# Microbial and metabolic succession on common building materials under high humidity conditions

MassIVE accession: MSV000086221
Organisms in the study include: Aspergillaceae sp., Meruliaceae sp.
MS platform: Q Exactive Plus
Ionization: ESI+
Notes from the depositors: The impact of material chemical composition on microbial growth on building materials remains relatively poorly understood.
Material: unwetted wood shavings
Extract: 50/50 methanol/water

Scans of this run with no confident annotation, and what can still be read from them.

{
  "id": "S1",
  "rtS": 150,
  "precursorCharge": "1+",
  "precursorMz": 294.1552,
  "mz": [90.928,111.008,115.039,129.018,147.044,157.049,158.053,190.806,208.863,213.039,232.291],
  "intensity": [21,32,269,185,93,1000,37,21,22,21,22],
  "label": ["","","C5H7O3+","C5H5O4+","C9H7O2+","C7H9O4+","","","","",""]
}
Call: [M+NH4]+ of C12H20O7, probably Triethyl citrate, CCOC(=O)CC(O)(CC(=O)OCC)C(=O)OCC. Class: Carboxylic acids and derivatives. (p = 0.86).
Chance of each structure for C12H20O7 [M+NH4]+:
  Triethyl citrate, CCOC(=O)CC(O)(CC(=O)OCC)C(=O)OCC, p=0.86
  not listed, p=0.14

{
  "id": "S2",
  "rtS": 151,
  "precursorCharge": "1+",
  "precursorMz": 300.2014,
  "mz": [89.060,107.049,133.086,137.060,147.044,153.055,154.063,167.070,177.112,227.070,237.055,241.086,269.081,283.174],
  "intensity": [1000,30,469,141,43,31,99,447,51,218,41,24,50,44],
  "label": ["C4H9O2+ from *CCOCCO","","C6H13O3+ from *CCOCCOCCO","C8H9O2+","","","","","","","","","","C12H27O7+ loss of NH3"]
}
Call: [M+NH4]+ of C12H26O7, probably Hexaethylene glycol, OCCOCCOCCOCCOCCOCCO. Class: Organooxygen compounds. (p = 0.86).
Chance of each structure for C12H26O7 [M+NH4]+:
  Hexaethylene glycol, OCCOCCOCCOCCOCCOCCO, p=0.86
  not listed, p=0.14

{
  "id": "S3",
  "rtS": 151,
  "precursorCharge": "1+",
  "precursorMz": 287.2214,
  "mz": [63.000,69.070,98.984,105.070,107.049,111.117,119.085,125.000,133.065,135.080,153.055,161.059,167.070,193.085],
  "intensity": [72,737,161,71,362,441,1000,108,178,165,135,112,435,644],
  "label": ["","C5H9+","","C8H9+","C7H7O+","C8H15+","C9H11+","","C9H9O+","C9H11O+","","","",""]
}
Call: [M+H]+ of C16H30O4; a weak lead is 2,2,4-Trimethyl-1,3-pentadienol diisobutyrate, CC(C)C(=O)OCC(C)(C)C(OC(=O)C(C)C)C(C)C or something close to it. (p = 0.59).
Chance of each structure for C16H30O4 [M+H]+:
  2,2,4-Trimethyl-1,3-pentadienol diisobutyrate, CC(C)C(=O)OCC(C)(C)C(OC(=O)C(C)C)C(C)C, p=0.36
  not listed, p=0.64

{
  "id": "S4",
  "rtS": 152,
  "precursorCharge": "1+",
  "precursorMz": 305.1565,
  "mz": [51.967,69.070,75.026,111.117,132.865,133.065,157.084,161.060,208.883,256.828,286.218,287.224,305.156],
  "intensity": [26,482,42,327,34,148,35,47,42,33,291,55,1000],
  "label": ["","C5H9+","","C8H15+","","C9H9O+","C6H14NaO3+","","","","","","C12H26NaO7+ (precursor)"]
}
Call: [M+Na]+ of C12H26O7, probably Hexaethylene glycol, OCCOCCOCCOCCOCCOCCO. This ion alone may not settle the call. (p = 0.75)

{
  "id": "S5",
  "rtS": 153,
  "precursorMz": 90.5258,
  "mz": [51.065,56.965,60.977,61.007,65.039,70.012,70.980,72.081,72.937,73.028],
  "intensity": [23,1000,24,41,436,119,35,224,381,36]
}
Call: Unassigned.

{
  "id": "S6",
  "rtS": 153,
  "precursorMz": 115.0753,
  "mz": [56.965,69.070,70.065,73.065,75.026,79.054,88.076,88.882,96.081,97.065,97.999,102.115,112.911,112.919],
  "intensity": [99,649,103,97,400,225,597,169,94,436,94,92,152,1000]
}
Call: Neutral losses: H2O to 97.065, 2 H2O to 79.054, CH2O2 to 69.070. By mass alone: 70.065 C4H8N+, 69.070 C5H9+.

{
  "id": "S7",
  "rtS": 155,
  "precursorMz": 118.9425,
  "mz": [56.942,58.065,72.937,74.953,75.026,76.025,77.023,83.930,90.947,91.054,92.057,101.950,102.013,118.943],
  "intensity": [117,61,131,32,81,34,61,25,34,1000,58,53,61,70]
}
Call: Neutral losses: CH2O2 to 72.937.

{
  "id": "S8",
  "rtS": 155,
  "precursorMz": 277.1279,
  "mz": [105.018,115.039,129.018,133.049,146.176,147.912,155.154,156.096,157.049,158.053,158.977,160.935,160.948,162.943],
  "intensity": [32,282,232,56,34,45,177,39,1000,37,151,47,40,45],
  "label": ["","C5H7O3+","C5H5O4+","C5H9O4+","","","","","C7H9O4+","","","","",""]
}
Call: [M+H]+ of C12H20O7; best candidate, uncertain: Triethyl citrate, CCOC(=O)CC(O)(CC(=O)OCC)C(=O)OCC. Class: Carboxylic acids and derivatives. A better scan would help confirm this. (p = 0.69).
Chance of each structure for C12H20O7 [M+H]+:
  Triethyl citrate, CCOC(=O)CC(O)(CC(=O)OCC)C(=O)OCC, p=0.69
  triethyl 1-hydroxypropane-1,2,3-tricarboxylate, CCOC(=O)CC(C(=O)OCC)C(O)C(=O)OCC, p=0.03
  2,5-diethoxy-3-ethoxycarbonyl-5-oxopentanoic acid, CCOC(=O)CC(C(=O)OCC)C(OCC)C(=O)O, p=0.03
  not listed, p=0.25

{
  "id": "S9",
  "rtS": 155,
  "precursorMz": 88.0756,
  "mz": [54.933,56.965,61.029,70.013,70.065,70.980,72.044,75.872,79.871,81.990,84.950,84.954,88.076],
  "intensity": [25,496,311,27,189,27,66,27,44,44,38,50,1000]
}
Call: Ion C4H10NO+, likely [M+H]+ of C4H9NO; structure open.

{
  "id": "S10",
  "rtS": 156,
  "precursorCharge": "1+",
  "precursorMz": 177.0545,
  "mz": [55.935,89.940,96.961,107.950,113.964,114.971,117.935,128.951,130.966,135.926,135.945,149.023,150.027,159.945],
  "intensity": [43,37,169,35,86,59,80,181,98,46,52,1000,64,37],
  "label": ["","","","","","","","","","","","C8H5O3+ loss of C2H4","",""]
}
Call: [M+H-H2O]+ of C10H10O4; best candidate, uncertain: Monoethyl phthalate, CCOC(=O)c1ccccc1C(=O)O. (p = 0.52).
Chance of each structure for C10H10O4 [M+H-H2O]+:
  Monoethyl phthalate, CCOC(=O)c1ccccc1C(=O)O, p=0.52
  not listed, p=0.48

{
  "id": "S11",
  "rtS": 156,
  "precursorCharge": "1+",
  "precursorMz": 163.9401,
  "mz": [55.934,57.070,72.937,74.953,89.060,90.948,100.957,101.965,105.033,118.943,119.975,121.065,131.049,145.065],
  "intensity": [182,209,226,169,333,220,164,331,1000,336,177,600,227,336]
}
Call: Reads as inorganic or metal-containing ion. (p = 0.80)

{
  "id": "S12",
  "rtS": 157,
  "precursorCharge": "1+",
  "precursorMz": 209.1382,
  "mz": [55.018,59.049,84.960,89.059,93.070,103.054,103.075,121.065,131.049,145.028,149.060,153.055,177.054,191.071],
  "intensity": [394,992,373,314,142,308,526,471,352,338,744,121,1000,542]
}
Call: Ion C9H21O5+, likely [M+H]+ of C9H20O5; structure open.

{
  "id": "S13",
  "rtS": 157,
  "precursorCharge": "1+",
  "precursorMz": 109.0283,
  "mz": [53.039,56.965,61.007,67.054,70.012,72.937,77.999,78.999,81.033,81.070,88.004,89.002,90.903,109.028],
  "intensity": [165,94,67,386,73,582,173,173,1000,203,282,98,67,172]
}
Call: Composition C6H5O2+; not identified further.

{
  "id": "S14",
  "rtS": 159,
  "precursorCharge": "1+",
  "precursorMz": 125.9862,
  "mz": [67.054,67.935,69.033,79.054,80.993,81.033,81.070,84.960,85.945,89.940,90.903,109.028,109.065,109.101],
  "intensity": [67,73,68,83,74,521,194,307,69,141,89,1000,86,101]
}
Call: No confident match or formula.

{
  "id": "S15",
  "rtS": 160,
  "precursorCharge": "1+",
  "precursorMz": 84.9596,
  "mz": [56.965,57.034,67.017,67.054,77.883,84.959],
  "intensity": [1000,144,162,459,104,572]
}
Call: Neutral losses: CO to 56.965.

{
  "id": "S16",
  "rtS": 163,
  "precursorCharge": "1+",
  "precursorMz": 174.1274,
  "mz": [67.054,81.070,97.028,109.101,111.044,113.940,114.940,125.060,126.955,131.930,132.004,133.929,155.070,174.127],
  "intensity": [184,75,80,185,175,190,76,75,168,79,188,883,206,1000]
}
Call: Tentative composition C12H16N+. This spectrum alone may not be enough to confirm it.

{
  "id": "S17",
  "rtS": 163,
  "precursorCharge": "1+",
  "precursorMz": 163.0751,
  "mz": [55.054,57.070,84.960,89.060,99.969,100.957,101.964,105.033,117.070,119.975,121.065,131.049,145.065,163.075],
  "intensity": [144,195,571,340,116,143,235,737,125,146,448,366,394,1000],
  "label": ["C4H7+","","","","","","","C7H5O+ loss of C3H6O","C9H9+ loss of CH2O2","","C8H9O+ loss of C2H2O","C9H7O+ loss of CH4O","C10H9O+ loss of H2O","C10H11O2+ (precursor)"]
}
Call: Ion C10H11O2+, likely [M+H]+ of C10H10O2; structure open. (p = 0.78).
Chance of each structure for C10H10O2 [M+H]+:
  Benzoylacetone, CC(=O)CC(=O)c1ccccc1, p=0.17
  not listed, p=0.83

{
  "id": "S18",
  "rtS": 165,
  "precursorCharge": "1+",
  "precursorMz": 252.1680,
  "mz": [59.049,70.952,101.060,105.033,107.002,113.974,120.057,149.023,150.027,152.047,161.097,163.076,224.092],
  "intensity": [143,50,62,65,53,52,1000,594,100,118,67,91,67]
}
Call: Tentative composition C15H23O3+. The selected precursor is its M+1 isotope peak. (p = 0.73)

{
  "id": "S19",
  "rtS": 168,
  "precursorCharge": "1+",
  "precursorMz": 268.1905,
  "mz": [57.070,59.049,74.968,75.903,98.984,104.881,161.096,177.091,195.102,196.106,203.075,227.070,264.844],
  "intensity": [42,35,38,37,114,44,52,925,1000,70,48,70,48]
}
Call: Composition C15H26NO3+; not identified further. Much of the strong signal is not assigned to this ion.

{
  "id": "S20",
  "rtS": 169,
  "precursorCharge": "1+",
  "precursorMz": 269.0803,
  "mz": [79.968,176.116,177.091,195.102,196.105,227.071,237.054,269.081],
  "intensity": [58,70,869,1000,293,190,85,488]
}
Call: Composition C16H13O4+; not identified further. A better scan would help confirm this.

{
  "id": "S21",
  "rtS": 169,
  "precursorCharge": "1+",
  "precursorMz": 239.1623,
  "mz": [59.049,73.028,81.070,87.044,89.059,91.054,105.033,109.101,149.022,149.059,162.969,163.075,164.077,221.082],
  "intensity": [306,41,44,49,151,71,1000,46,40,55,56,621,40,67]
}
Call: By mass alone: 91.054 C7H7+, 89.059 C4H9O2+, 59.049 C3H7O+.

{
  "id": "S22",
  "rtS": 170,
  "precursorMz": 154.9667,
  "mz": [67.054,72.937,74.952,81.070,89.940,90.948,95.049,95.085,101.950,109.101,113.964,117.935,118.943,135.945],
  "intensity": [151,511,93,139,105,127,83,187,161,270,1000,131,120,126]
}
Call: Reads as inorganic or metal-containing ion. (p = 0.80)

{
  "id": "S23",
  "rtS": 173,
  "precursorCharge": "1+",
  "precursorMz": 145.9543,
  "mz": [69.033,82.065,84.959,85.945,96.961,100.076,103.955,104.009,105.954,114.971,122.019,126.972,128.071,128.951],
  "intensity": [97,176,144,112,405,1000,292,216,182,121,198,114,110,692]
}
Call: Reads as inorganic or metal-containing ion. (p = 0.80)

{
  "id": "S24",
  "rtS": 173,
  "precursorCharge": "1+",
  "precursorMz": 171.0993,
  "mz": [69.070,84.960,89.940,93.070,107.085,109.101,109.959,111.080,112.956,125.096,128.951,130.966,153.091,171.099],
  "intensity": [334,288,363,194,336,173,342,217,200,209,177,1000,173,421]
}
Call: Composition C7H16NaO3+; not identified further. This ion alone may not settle the call. Much of the strong signal is not assigned to this ion.

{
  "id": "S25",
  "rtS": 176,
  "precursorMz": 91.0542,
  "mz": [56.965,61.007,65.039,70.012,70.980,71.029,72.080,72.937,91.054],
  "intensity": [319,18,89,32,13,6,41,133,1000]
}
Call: Tentative composition C7H7+.

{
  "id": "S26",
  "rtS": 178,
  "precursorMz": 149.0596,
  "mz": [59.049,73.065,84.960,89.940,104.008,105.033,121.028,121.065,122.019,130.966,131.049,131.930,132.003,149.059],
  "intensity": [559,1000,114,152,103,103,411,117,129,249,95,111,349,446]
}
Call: Composition C9H9O2+; not identified further.

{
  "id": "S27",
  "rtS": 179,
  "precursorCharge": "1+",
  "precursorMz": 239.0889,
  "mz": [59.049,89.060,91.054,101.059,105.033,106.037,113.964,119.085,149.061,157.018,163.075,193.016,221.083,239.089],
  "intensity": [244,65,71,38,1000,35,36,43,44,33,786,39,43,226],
  "label": ["C3H7O+","C4H9O2+","C7H7+","","C7H5O+","","","C9H11+","","","C10H11O2+ loss of H5NaO3","","","C10H16NaO5+ (precursor)"]
}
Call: [M+Na]+ of C10H16O5; best candidate, uncertain: Lactone G (AA-DEG), O=C1CCCCC(=O)OCCOCCO1. This ion alone may not settle the call. (p = 0.58)

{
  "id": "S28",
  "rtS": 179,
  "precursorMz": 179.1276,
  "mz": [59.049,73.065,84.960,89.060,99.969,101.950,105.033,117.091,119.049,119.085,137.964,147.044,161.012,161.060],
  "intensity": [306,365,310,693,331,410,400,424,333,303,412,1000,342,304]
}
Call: Ion C8H19O4+, likely [M+H]+ of C8H18O4; structure open. Much of the strong signal is not assigned to this ion.

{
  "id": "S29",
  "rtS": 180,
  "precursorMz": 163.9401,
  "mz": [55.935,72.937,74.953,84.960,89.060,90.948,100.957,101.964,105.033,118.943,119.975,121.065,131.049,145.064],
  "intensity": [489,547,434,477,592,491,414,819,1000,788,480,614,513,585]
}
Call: Reads as inorganic or metal-containing ion. (p = 0.80)
